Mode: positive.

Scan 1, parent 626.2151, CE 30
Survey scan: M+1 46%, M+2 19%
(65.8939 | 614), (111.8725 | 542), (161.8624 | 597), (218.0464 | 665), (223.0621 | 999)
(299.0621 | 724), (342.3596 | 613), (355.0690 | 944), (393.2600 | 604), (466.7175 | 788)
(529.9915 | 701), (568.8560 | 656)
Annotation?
Likely siloxane background ion. This scan alone may not settle the call. Retention time: 8.2 min.

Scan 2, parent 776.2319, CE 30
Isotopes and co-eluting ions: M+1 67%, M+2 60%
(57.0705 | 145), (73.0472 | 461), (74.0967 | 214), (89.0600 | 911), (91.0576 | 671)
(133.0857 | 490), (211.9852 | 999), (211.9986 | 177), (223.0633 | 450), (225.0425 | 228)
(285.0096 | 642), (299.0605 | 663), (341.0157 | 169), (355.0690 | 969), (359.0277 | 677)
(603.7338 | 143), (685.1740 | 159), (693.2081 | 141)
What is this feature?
Likely siloxane background ion. This scan alone may not settle the call. Retention time: 8.2 min.

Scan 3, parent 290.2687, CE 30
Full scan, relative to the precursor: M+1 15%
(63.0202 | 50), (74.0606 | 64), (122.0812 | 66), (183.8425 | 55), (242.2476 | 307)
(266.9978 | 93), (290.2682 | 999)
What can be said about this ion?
Assigned ions: 242.2476 C15H32NO+, 122.0812 C4H12NO3+, 74.0606 C3H8NO+. Likely formula C16H35NO3 ([M+H]+, ion C16H36NO3+). Retention time: 8.2 min.
Possible structures for C16H35NO3 [M+H]+ (probability): N,N-bis(2-hydroxyethyl)dodecan-1-amine oxide, CCCCCCCCCCCC[N+]([O-])(CCO)CCO, p=0.37; other, p=0.63

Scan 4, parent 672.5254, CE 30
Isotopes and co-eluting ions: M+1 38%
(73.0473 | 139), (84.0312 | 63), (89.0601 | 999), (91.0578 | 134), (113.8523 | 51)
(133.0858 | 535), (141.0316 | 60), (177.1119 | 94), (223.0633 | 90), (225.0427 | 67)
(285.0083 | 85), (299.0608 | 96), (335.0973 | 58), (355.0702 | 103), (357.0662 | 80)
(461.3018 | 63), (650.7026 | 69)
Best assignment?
Main product ions: 177.1119 C8H17O4+, 133.0858 C6H13O3+, 89.0601 C4H9O2+. [M+NH4]+ of C34H70O11; a weak lead is CCCCCCCCCCCCCCOCCOCCOCCOCCOCCOCCOCCOCCOCCOCCO or something close to it. Retention time: 8.2 min.
Possible structures for C34H70O11 [M+NH4]+ (probability): CCCCCCCCCCCCCCOCCOCCOCCOCCOCCOCCOCCOCCOCCOCCO, p=0.37; other, p=0.63

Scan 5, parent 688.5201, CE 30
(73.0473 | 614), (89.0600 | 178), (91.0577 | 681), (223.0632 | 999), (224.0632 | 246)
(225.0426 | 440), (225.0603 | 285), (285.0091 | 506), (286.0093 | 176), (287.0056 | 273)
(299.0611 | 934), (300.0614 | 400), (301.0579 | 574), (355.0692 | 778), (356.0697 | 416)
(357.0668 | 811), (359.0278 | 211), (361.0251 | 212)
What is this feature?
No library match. No formula scored well. By mass alone: 89.0600 C4H9O2+. The spectrum may be mixed. Retention time: 8.2 min.

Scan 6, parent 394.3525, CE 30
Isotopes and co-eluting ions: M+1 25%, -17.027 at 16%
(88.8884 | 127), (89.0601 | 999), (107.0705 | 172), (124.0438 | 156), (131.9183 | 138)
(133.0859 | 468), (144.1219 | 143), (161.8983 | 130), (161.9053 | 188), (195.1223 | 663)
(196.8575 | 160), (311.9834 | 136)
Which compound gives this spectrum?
Tentative composition C21H48NO5+. The call may need more than this one scan. Retention time: 8.2 min.
Possible structures for C21H44O5 [M+NH4]+ (probability): 2-[2-[2-(2-tridecoxyethoxy)ethoxy]ethoxy]ethanol, CCCCCCCCCCCCCOCCOCCOCCOCCO, p=0.11; other, p=0.89

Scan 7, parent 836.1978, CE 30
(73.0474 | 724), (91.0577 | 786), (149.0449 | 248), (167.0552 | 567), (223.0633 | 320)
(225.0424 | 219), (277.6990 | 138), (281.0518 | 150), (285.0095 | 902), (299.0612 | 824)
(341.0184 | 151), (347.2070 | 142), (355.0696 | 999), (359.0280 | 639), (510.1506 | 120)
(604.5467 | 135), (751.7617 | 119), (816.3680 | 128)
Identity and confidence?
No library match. No formula scored well. By mass alone: 149.0449 C5H9O5+. The spectrum may be mixed. Retention time: 8.2 min.

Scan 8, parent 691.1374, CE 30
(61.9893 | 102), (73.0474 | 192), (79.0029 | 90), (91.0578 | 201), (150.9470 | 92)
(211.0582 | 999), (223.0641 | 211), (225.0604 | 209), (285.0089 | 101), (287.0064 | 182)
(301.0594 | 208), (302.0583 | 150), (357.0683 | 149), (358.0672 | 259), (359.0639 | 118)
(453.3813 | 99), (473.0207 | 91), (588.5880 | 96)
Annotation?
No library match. Candidate ion formulas, none certain: C35H29ClN4NaO6S+, score 0.09. The spectrum may be mixed. Retention time: 8.2 min.

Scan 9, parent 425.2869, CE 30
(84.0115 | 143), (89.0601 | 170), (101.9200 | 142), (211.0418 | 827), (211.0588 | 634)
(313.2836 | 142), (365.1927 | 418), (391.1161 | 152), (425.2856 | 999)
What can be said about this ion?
The ion is C22H42NaO6+. This ion alone may not settle the call. The spectrum may be mixed. Retention time: 8.2 min.

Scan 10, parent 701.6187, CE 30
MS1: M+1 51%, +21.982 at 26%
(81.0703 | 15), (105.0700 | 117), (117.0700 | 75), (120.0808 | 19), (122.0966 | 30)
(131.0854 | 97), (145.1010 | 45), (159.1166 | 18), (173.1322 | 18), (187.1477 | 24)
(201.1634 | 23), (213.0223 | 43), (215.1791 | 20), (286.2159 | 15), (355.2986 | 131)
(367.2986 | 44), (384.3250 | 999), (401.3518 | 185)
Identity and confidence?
Fragment formulas: 401.3518 C26H45N2O+, 105.0700 C8H9+. Tentative composition C44H81N2O4+. Retention time: 8.2 min.
Possible structures for C44H80N2O4 [M+H]+ (probability): CCCCCCC(O)CCCCCCCCCCC(=O)NCc1cccc(CNC(=O)CCCCCCCCCCC(O)CCCCCC)c1, p=0.33; other, p=0.67

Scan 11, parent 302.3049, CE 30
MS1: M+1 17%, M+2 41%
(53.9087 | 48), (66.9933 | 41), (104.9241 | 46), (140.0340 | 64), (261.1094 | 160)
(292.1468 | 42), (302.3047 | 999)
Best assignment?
Tentative composition C18H40NO2+. Retention time: 8.2 min.

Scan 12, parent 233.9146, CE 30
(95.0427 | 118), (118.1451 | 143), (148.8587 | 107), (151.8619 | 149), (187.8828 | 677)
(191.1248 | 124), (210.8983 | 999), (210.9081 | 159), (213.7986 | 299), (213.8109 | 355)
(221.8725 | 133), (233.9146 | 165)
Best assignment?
Likely inorganic or metal-containing ion. Retention time: 8.2 min.

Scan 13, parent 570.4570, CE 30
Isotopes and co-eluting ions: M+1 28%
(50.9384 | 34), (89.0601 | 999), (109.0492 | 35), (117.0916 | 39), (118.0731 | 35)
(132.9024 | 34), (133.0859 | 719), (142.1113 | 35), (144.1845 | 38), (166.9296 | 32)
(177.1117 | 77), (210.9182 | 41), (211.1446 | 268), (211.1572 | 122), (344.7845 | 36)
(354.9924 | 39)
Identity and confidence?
Peaks explained: 177.1117 C8H17O4+, 133.0859 C6H13O3+, 89.0601 C4H9O2+. Likely formula C29H60O9 ([M+NH4]+, ion C29H64NO9+). Class: Organooxygen compounds. Retention time: 8.2 min.
Possible structures for C29H60O9 [M+NH4]+ (probability): CCCCCCCCCCCCCOCCOCCOCCOCCOCCOCCOCCOCCO, p=0.30; CC(C)CCCCCCCCCCOCCOCCOCCOCCOCCOCCOCCOCCO, p=0.05; CCCCCCCCCCCCOCC(C)OCCOCCOCCOCCOCCOCCOCCO, p=0.04; other, p=0.61

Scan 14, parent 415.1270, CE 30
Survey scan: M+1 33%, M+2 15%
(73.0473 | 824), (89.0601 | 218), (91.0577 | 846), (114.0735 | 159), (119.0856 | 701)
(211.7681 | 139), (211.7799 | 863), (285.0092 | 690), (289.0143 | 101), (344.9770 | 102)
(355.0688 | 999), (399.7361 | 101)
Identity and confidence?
Likely siloxane background ion. Retention time: 8.2 min.

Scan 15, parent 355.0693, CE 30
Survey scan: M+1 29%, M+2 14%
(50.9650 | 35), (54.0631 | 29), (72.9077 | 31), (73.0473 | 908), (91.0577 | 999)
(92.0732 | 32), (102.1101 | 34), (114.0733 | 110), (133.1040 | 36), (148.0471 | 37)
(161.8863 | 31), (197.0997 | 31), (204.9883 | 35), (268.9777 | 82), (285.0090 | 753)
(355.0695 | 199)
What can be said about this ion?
Likely siloxane background ion. Retention time: 8.2 min.

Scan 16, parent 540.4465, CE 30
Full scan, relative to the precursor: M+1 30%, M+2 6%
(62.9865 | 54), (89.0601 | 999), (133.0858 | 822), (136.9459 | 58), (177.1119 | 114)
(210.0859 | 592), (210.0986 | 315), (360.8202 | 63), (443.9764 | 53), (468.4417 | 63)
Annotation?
Tentative composition C28H62NO8+. The call may need more than this one scan. Retention time: 8.2 min.
Possible structures for C28H58O8 [M+NH4]+ (probability): Poly THF n7, OCCCCOCCCCOCCCCOCCCCOCCCCOCCCCOCCCCO, p=0.16; other, p=0.84

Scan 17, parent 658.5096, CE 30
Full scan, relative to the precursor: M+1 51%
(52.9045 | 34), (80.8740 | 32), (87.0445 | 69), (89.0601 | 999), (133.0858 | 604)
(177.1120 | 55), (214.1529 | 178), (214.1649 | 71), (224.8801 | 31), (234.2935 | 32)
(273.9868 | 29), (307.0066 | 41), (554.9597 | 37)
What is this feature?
Peaks explained: 177.1120 C8H17O4+, 133.0858 C6H13O3+, 89.0601 C4H9O2+, 87.0445 C4H7O2+. Likely formula C33H68O11 ([M+NH4]+, ion C33H72NO11+). Class: Organooxygen compounds. Retention time: 8.2 min.
Possible structures for C33H68O11 [M+NH4]+ (probability): C13-Alcohol-10-ethoxylate, CCCCCCCCCCCCCOCCOCCOCCOCCOCCOCCOCCOCCOCCOCCO, p=0.15; CCCCCCCCCCCC(C)OCCOCCOCCOCCOCCOCCOCCOCCOCCOCCO, p=0.15; CC(C)CCCCCCCCCCOCCOCCOCCOCCOCCOCCOCCOCCOCCOCCO, p=0.05; other, p=0.65

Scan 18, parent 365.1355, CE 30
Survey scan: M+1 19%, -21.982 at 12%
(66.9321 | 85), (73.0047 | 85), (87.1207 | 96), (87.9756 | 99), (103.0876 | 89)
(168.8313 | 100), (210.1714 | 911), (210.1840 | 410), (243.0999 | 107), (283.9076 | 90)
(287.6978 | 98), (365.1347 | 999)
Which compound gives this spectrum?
Tentative composition C20H22NaO5+. This ion alone may not settle the call. Some main peaks are unassigned, so the spectrum may be mixed. Retention time: 8.2 min.

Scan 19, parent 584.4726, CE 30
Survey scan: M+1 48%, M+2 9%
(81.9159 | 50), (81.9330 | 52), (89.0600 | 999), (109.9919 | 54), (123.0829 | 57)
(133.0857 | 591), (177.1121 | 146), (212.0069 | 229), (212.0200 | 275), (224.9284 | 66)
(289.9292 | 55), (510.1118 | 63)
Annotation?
[M+NH4]+ of C30H62O9; a weak lead is CCCCCCCCCCCCCCOCCOCCOCCOCCOCCOCCOCCOCCO or something close to it. Retention time: 8.2 min.
Possible structures for C30H62O9 [M+NH4]+ (probability): CCCCCCCCCCCCCCOCCOCCOCCOCCOCCOCCOCCOCCO, p=0.44; other, p=0.56

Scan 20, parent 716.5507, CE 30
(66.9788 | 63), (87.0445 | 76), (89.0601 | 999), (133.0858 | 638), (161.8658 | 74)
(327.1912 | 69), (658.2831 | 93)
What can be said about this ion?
Fragments: 133.0858 C6H13O3+, 89.0601 C4H9O2+, 87.0445 C4H7O2+. Likely formula C36H74O12 ([M+NH4]+, ion C36H78NO12+). The spectrum may be mixed. Retention time: 8.2 min.
Possible structures for C36H74O12 [M+NH4]+ (probability): CCCCCCCCCCCCCCOCCOCCOCCOCCOCCOCCOCCOCCOCCOCCOCCO, p=0.27; other, p=0.73

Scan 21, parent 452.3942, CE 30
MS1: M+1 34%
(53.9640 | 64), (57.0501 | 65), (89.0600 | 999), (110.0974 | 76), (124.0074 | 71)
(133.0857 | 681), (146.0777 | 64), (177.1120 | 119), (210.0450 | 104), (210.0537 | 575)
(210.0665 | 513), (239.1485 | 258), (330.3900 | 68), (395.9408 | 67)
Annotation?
Tentative composition C24H54NO6+. The call may need more than this one scan. Retention time: 8.2 min.
Possible structures for C24H50O6 [M+NH4]+ (probability): CCCCCCCCCCCCCCOCCOCCOCCOCCOCCO, p=0.39; other, p=0.61

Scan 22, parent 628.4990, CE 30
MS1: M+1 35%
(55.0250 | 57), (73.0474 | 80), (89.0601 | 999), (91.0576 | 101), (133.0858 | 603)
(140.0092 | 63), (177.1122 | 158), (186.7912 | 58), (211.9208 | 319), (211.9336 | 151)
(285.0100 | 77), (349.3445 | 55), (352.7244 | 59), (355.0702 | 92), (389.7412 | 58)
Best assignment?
Tentative composition C32H70NO10+. The call may need more than this one scan. Retention time: 8.2 min.
Possible structures for C32H66O10 [M+NH4]+ (probability): CCCCCCCCOCC(C)OCC(C)OCC(C)OCC(C)OCC(C)OCC(C)OCCOCCOCCO (in silico), p=0.15; other, p=0.85

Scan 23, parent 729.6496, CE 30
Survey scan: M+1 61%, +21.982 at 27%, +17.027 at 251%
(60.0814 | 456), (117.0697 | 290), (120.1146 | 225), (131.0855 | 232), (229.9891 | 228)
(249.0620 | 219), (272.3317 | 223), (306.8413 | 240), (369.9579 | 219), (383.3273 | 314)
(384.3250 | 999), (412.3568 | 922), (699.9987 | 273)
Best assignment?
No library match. No formula scored well. By mass alone: 131.0855 C10H11+, 117.0697 C9H9+. Retention time: 8.2 min.

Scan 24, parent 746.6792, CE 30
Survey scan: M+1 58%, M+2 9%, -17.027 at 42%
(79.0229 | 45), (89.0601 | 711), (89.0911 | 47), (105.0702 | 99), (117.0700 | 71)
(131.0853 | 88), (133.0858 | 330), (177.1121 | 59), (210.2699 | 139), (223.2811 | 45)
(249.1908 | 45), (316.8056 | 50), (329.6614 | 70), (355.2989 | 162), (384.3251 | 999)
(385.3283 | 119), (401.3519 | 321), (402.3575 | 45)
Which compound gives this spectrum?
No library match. No formula scored well. By mass alone: 133.0858 C6H13O3+, 105.0702 C8H9+, 89.0601 C4H9O2+. Retention time: 8.2 min.

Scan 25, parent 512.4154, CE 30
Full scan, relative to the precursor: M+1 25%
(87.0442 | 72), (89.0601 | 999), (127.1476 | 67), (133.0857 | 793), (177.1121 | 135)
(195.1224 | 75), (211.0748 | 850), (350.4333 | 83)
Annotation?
Fragment formulas: 177.1121 C8H17O4+, 133.0857 C6H13O3+, 89.0601 C4H9O2+. [M+NH4]+ of C26H54O8; a weak lead is Dodecylheptaglycol, CCCCCCCCCCCCOCCOCCOCCOCCOCCOCCOCCO or something close to it. Retention time: 8.3 min.
Possible structures for C26H54O8 [M+NH4]+ (probability): Dodecylheptaglycol, CCCCCCCCCCCCOCCOCCOCCOCCOCCOCCOCCO, p=0.33; other, p=0.67

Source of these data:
MS platform: Thermo Q Exactive HF-X Orbitrap
Run type: pooled QC
Method: reversed phase C30, polarity switching
Run details: sec fraction: QC Pool; sample source: Plasma VLDL Fraction; material: Blood (plasma); chromatography: Reversed phase; Thermo Accucore C30 (150 x 2.1 mm, 2.6 µm)
Title: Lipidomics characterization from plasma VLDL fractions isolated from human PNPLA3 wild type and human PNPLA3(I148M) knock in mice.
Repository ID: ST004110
